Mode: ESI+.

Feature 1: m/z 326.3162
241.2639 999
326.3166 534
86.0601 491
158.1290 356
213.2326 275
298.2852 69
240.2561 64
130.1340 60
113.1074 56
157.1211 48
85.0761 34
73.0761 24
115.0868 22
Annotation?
Ranked ion formulas (unconfirmed): C19H40N3O+ (100% of fragment height). The first would be C19H39N3O as [M+H]+. Under C19H40N3O+: main product ions: 298.2852 C17H36N3O+, 241.2639 C15H33N2+, 213.2326 C13H29N2+, 158.1290 C7H16N3O+, 130.1340 C6H16N3+, 113.1074 C6H13N2+, 86.0601 C4H8NO+. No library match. Elutes at 1038 s.

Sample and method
Instrument: Q Exactive HF
Study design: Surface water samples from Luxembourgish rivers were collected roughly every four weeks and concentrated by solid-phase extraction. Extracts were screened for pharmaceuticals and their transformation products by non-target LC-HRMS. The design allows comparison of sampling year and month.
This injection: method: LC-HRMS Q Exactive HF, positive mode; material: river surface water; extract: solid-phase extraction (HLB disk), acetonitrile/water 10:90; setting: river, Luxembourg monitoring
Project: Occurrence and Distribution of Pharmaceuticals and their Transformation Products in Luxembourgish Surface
